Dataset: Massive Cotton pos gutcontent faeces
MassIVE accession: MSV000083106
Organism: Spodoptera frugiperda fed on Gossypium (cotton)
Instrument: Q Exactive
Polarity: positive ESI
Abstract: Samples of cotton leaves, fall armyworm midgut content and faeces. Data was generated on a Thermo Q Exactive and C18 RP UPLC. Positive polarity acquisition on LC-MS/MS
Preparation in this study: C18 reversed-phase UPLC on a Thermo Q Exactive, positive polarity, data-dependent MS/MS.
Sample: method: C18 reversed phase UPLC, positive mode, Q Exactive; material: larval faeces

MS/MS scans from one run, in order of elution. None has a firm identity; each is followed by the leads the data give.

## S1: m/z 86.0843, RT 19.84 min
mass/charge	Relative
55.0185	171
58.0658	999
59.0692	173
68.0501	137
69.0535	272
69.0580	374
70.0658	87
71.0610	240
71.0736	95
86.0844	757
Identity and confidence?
Losses from the precursor: NH3 to 69.0580. Small ions: 71.0610 C3H7N2+, 70.0658 C4H8N+, 58.0658 C3H8N+. No confident formula. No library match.

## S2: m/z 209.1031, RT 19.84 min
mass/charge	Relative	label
97.0764	152	C5H9N2+
98.0718	135	C4H8N3+
111.0556	176	C5H7N2O+ (C4H6N2O lost)
117.9598	199
122.0715	342	C6H8N3+ (C3H5NO2 lost)
138.1026	227	C7H12N3+ (C2HNO2 lost)
163.0977	999	C8H11N4+ (CH2O2 lost)
164.0819	463	C8H10N3O+ (CH3NO lost)
181.1086	202	C8H13N4O+ (CO lost)
209.1036	440	C9H13N4O2+ (precursor)
What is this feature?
Likely formula C9H12N4O2 ([M+H]+, ion C9H13N4O2+). Confidence 0.78.

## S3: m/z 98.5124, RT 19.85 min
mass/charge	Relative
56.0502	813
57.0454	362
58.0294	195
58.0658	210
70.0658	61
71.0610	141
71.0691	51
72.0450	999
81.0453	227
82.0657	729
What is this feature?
No confident formula. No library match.

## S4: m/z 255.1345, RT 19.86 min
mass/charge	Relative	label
95.0607	85	C5H7N2+
146.0718	103	C8H8N3+
173.0821	265	C9H9N4+ (C4H6N2 lost)
175.0980	94	C9H11N4+ (C4H4N2 lost)
187.0979	83	C10H11N4+ (C3H4N2 lost)
213.1137	98	C12H13N4+ (CH2N2 lost)
214.1083	373
215.1164	212	C11H13N5+•
228.1245	111	C12H14N5+ (HCN lost)
255.1348	999	C13H15N6+ (precursor)
What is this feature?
Best ion formula, uncertain: C13H15N6+. This ion alone may not settle the call. Confidence 0.87.

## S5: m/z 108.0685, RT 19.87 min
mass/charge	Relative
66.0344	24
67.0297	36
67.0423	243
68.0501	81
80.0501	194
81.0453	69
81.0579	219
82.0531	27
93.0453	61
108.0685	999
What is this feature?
Losses from the precursor: HCN to 81.0579. Small ions: 93.0453 C5H5N2+, 81.0453 C4H5N2+, 80.0501 C5H6N+, 68.0501 C4H6N+, 67.0297 C3H3N2+, 66.0344 C4H4N+. No confident formula. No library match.

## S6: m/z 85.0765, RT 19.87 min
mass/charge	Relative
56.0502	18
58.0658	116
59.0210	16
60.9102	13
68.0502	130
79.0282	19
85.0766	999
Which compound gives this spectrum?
Losses from the precursor: NH3 to 68.0502, HCN to 58.0658. Small ions: 68.0502 C4H6N+, 58.0658 C3H8N+, 56.0502 C3H6N+. No confident formula. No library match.

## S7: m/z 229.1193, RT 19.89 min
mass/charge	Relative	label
106.0404	156	C5H4N3+
122.0715	87	C6H8N3+
147.0666	759	C7H7N4+ (C4H6N2 lost)
161.0823	140	C8H9N4+ (C3H4N2 lost)
187.0979	175	C10H11N4+ (CH2N2 lost)
188.0931	581	C9H10N5+ (C2H3N lost)
188.1053	132	C10H12N4+•
189.1005	107	C9H11N5+•
202.1086	147	C10H12N5+ (HCN lost)
229.1196	999	C11H13N6+ (precursor)
Best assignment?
Best ion formula, uncertain: C11H13N6+. Confidence 0.57.

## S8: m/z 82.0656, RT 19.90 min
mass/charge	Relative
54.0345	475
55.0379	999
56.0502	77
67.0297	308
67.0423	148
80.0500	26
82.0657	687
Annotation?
Likely formula C5H7N ([M+H]+, ion C5H8N+).

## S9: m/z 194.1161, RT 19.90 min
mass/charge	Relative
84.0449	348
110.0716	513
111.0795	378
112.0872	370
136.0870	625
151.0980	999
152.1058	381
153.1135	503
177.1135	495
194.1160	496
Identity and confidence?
Losses from the precursor: C2H2O to 152.1058. Small ions: 153.1135 C7H13N4+, 136.0870 C7H10N3+, 84.0449 C4H6NO+. No confident formula. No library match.

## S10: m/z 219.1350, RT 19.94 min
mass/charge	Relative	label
110.0716	189	C5H8N3+
112.0872	147	C5H10N3+
136.0870	261	C7H10N3+ (C3H5N3 lost)
137.0823	255	C6H9N4+ (C4H6N2 lost)
161.0822	147	C8H9N4+ (C2H6N2 lost)
176.0931	96	C8H10N5+ (C2H5N lost)
177.1131	282
178.1088	354	C8H12N5+ (C2H3N lost)
202.1086	186	C10H12N5+ (NH3 lost)
219.1350	999	C10H15N6+ (precursor)
Which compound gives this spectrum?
Best ion formula, uncertain: C10H15N6+. Confidence 0.74.

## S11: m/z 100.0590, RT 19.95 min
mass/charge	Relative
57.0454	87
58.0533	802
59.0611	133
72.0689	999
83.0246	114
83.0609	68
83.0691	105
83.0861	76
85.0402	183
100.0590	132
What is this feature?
No confident formula. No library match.

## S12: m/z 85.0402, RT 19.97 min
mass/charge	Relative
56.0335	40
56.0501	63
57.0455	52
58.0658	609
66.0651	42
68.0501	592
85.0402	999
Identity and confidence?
Small ions: 57.0455 C2H5N2+. No confident formula. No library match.

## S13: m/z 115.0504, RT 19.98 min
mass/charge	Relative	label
56.0502	192	C3H6N+ (CHNO2 lost)
59.0373	999
67.0297	200	C3H3N2+ (CH4O2 lost)
72.0814	160
73.0402	77	C2H5N2O+ (C2H2O lost)
73.0767	492
74.0607	141
82.0531	233
97.0765	180
115.0506	307	C4H7N2O2+ (precursor)
Annotation?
Best ion formula, uncertain: C4H7N2O2+. Confidence 0.62.

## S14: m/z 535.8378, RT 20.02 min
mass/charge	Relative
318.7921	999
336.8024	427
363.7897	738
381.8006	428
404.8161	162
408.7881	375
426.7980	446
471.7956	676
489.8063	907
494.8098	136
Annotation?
Likely inorganic or metal-containing ion. Confidence 0.80.

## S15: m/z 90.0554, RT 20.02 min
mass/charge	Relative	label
54.9177	11
56.0138	23	C2H2NO+ (CH6O lost)
58.0294	354	C2H4NO+ (CH4O lost)
59.0372	91
60.0450	26	C2H6NO+ (CH2O lost)
61.0291	16	C2H5O2+ (CH3N lost)
72.0450	363	C3H6NO+ (H2O lost)
72.0814	19
73.0527	35
90.0555	999	C3H8NO2+ (precursor)
Annotation?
Likely formula C3H7NO2 ([M+H]+, ion C3H8NO2+). Confidence 0.88.
Candidates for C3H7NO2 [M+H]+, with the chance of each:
  Alanine, CC(N)C(=O)O: 22%
  methoxyacetamide, COCC(N)=O: 3%
  2-aminocyclopropane-1,1-diol, NC1CC1(O)O: 3%
  something else: 72%

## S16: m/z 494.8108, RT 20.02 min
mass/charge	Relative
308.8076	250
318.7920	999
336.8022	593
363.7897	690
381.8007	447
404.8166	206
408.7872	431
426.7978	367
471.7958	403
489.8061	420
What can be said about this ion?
Likely inorganic or metal-containing ion. Confidence 0.80.

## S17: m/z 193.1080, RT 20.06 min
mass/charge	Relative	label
97.0764	246	C5H9N2+ (C4H4N2O lost)
109.0763	214	C6H9N2+ (C3H4N2O lost)
110.0715	312	C5H8N3+ (C4H5NO lost)
111.0920	217	C6H11N2+ (C3H2N2O lost)
122.0715	704	C6H8N3+ (C3H5NO lost)
150.1025	362	C8H12N3+ (HNCO lost)
151.0981	438	C7H11N4+ (C2H2O lost)
152.0820	218	C7H10N3O+ (C2H3N lost)
161.0822	352	C8H9N4+ (CH4O lost)
193.1085	999	C9H13N4O+ (precursor)
Best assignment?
Best ion formula, uncertain: C9H13N4O+. Confidence 0.81.

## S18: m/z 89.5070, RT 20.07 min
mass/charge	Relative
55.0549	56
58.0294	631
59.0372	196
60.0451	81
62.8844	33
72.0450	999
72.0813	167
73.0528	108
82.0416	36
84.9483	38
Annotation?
No confident formula. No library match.

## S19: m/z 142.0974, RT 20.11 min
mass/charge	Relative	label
59.0611	250	C2H7N2+ (C4H5NO lost)
83.0609	179	C4H7N2+ (C2H5NO lost)
84.0815	277	C5H10N+ (CH2N2O lost)
98.0717	212	C4H8N3+ (C2H4O lost)
100.0510	844	C3H6N3O+ (C3H6 lost)
100.0873	676	C4H10N3+ (C2H2O lost)
112.0872	327	C5H10N3+ (CH2O lost)
118.9676	999
125.1075	425
142.0976	776	C6H12N3O+ (precursor)
Annotation?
Composition C6H12N3O+; not identified further. Confidence 0.93.

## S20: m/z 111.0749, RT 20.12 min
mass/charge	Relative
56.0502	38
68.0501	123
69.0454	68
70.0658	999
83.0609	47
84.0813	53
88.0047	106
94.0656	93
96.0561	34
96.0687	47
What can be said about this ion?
No confident formula. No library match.

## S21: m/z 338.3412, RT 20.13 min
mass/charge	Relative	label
57.0706	174	C4H9+
69.0705	248	C5H9+
71.0862	169	C5H11+
81.0705	156	C6H9+
83.0861	321	C6H11+
95.0860	181	C7H11+
97.1017	283	C7H13+
303.3044	229	C22H39+ (H2O + NH3 lost)
321.3152	258	C22H41O+ (NH3 lost)
338.3414	999	C22H44NO+ (precursor)
Best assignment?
Likely formula C22H43NO ([M+H]+, ion C22H44NO+). Class: Fatty Acyls. Confidence 0.95.

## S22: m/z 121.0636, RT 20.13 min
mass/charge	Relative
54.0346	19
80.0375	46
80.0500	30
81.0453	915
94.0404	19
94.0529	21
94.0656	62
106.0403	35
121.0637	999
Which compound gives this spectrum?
Small ions: 81.0453 C4H5N2+. No confident formula. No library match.

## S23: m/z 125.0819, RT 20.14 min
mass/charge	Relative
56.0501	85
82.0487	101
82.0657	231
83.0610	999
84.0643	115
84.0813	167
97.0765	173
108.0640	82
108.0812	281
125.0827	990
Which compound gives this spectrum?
Small ions: 97.0765 C5H9N2+, 83.0610 C4H7N2+, 82.0657 C5H8N+, 56.0501 C3H6N+. Tentative formulas, best first: C5H9N4+ 0.47. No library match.

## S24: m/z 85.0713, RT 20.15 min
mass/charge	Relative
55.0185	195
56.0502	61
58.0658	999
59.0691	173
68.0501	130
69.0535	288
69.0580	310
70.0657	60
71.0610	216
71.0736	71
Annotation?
No confident formula. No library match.

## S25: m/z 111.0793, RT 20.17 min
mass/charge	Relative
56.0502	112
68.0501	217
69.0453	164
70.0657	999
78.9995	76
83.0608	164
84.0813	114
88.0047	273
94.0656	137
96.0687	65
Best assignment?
Small ions: 83.0608 C4H7N2+, 70.0657 C4H8N+, 69.0453 C3H5N2+, 68.0501 C4H6N+, 56.0502 C3H6N+. No confident formula. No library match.

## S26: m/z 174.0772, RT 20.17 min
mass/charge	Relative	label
92.0374	124	C5H4N2+•
106.0528	75
111.0556	214
132.0556	119	C7H6N3+ (CH2N2 lost)
133.0510	378	C6H5N4+ (C2H3N lost)
133.0635	999	C7H7N3+•
134.0714	134	C7H8N3+ (CN2 lost)
147.0665	226	C7H7N4+ (HCN lost)
159.0665	63
174.0775	703	C8H8N5+ (precursor)
Annotation?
Best ion formula, uncertain: C8H8N5+. This spectrum alone may not be enough to confirm it. Confidence 0.81.

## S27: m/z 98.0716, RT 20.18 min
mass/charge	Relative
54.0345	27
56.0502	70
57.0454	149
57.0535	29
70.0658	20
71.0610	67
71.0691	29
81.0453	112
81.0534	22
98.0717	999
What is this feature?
Losses from the precursor: NH3 to 81.0453, HCN to 71.0610. Tentative formulas, best first: C4H8N3+ 0.87. Top candidate: [M+H]+ of C4H7N3. Under C4H8N3+: fragments: 81.0453 C4H5N2+, 71.0610 C3H7N2+, 57.0454 C2H5N2+, 56.0502 C3H6N+, 54.0345 C3H4N+. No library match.

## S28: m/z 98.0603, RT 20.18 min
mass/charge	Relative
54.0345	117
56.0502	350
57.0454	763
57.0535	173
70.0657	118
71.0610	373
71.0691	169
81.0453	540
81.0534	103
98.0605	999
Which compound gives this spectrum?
Losses from the precursor: CO to 70.0657, C2H2O to 56.0502. Small ions: 70.0657 C4H8N+, 57.0454 C2H5N2+, 56.0502 C3H6N+, 54.0345 C3H4N+. No confident formula. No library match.

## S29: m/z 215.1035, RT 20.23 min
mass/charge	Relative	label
132.0557	105	C7H6N3+ (C3H5N3 lost)
133.0636	349	C7H7N3+•
147.0666	226	C7H7N4+ (C3H4N2 lost)
173.0822	950	C9H9N4+ (CH2N2 lost)
174.0775	474	C8H8N5+ (C2H3N lost)
174.0902	334	C9H10N4+•
175.0858	166	C8H9N5+•
188.0931	245	C9H10N5+ (HCN lost)
200.0929	124
215.1037	999	C10H11N6+ (precursor)
Identity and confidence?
Best ion formula, uncertain: C10H11N6+. This spectrum alone may not be enough to confirm it. Confidence 0.70.

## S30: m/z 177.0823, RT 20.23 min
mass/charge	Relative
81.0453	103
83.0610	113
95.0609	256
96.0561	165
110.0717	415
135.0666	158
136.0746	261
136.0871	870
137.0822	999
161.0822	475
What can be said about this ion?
Small ions: 83.0610 C4H7N2+. No confident formula. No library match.

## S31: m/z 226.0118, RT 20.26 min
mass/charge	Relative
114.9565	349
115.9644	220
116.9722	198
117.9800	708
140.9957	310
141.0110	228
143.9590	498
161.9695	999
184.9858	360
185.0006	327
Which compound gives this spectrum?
Likely inorganic or metal-containing ion. Confidence 0.80.

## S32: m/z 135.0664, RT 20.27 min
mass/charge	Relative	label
67.0298	59	C3H3N2+ (C3H4N2 lost)
81.0454	23	C4H5N2+ (C2H2N2 lost)
84.0324	26
93.0452	243	C5H5N2+ (CH2N2 lost)
94.0531	256	C5H6N2+•
95.0609	88	C5H7N2+ (CN2 lost)
108.0559	68	C5H6N3+ (HCN lost)
108.0685	94
120.0559	28
135.0667	999	C6H7N4+ (precursor)
What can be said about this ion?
Likely formula C6H6N4 ([M+H]+, ion C6H7N4+). Confidence 0.89.

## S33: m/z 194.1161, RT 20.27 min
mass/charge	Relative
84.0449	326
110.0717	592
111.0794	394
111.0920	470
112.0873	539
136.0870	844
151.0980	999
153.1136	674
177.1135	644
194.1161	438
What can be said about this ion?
Small ions: 153.1136 C7H13N4+, 136.0870 C7H10N3+, 84.0449 C4H6NO+. No confident formula. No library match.

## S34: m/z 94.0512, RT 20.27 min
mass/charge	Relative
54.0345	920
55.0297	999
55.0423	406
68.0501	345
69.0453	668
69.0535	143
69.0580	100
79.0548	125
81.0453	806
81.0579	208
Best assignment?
Small ions: 81.0453 C4H5N2+, 55.0297 C2H3N2+, 54.0345 C3H4N+. No confident formula. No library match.
